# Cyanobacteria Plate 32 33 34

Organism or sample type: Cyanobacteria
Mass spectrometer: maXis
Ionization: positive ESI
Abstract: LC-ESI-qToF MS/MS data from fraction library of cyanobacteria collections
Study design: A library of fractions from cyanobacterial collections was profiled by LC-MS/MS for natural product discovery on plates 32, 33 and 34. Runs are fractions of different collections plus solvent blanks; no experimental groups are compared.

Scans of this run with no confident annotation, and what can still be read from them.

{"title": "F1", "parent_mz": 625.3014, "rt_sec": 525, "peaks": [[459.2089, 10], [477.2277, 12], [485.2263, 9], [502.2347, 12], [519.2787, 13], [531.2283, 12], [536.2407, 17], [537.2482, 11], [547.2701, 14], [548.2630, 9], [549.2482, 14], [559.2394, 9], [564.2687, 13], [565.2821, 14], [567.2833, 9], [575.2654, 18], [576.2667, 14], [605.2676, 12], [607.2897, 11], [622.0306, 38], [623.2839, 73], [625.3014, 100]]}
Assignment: Losses from the precursor: H2O to 607.2897, C2H4O2 to 565.2821. No confident formula. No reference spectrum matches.

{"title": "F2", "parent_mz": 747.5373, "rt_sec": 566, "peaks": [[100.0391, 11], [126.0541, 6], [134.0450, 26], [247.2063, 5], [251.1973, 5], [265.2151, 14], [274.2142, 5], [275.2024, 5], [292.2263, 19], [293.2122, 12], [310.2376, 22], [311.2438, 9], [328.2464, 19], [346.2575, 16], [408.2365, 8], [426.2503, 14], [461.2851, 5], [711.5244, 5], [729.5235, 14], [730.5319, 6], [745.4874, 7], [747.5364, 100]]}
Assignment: Losses from the precursor: H2O to 729.5235. By mass alone: 100.0391 C4H6NO2+. No confident formula. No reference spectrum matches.

{"title": "F3", "parent_mz": 618.4951, "rt_sec": 587, "peaks": [[100.0397, 17, "C4H6NO2+"], [118.0500, 12, "C4H8NO3+"], [126.0548, 5, "C6H8NO2+"], [130.0490, 9, "C5H8NO3+"], [197.1908, 21, "C13H25O+"], [222.2206, 6, "C15H28N+"], [233.1875, 6], [240.2310, 7, "C15H30NO+"], [251.1990, 6, "C16H27O2+"], [272.2589, 9, "C16H34NO2+"], [292.2253, 15, "C18H30NO2+"], [310.2371, 17, "C18H32NO3+"], [311.2223, 62, "C18H31O4+"], [312.2261, 18], [328.2492, 11, "C18H34NO4+"], [346.2590, 10, "C18H36NO5+"], [564.4671, 6], [582.4725, 17, "C34H64NO6+ (loss of 2 H2O)"], [583.4728, 5], [600.4801, 22, "C34H66NO7+ (loss of H2O)"], [601.4877, 10], [618.4943, 100, "C34H68NO8+ (precursor)"]]}
Assignment: Likely formula C34H67NO8 ([M+H]+, ion C34H68NO8+). Confidence 0.82.

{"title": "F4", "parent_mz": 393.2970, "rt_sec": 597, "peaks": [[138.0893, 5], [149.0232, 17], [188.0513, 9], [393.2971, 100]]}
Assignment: Best ion formula, uncertain: C22H42NaO4+. A better scan would help confirm this.

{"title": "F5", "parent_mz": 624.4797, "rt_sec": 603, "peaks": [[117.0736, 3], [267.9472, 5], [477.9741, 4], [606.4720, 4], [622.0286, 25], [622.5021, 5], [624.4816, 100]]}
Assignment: Ion formula C34H67NNaO7+; adduct and structure open. This ion alone may not settle the call.

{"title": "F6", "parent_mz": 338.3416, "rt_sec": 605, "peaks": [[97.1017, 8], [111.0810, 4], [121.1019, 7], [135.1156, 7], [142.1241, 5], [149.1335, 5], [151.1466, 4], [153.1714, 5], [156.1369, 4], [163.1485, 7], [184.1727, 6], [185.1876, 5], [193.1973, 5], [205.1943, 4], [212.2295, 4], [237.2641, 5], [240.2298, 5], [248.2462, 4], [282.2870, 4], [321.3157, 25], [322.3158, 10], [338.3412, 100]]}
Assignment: Probably FA 22:1 amide, C22H43NO, as [M+H]+.

{"title": "F7", "parent_mz": 586.5038, "rt_sec": 607, "peaks": [[102.0566, 6], [107.0862, 7, "C8H11+"], [110.0599, 5, "C6H8NO+"], [114.0548, 7, "C5H8NO2+"], [121.0646, 5, "C8H9O+"], [135.0829, 12], [149.0990, 6], [219.2117, 9, "C16H27+"], [278.2478, 44, "C18H32NO+"], [279.2483, 9], [296.2577, 100, "C18H34NO2+"], [297.2612, 13], [313.2715, 5, "C19H37O3+"], [314.2737, 7], [386.2844, 6], [397.3542, 6], [550.4818, 40, "C34H64NO4+ (loss of 2 H2O)"], [551.4839, 14], [552.4887, 6], [568.4932, 52, "C34H66NO5+ (loss of H2O)"], [569.4955, 24], [586.5037, 55, "C34H68NO6+ (precursor)"]]}
Assignment: Tentatively the lipid Cer 34:1;O5 (C34H67NO6, [M+H]+). Confidence 0.75.

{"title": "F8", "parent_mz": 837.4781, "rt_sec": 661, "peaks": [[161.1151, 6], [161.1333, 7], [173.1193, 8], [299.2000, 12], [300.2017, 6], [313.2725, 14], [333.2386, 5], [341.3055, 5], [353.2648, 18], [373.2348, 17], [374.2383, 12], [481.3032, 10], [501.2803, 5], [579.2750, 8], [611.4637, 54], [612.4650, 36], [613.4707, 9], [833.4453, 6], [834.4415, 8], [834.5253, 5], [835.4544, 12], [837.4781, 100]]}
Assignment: By mass alone: 161.1333 C12H17+. No confident formula. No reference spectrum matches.
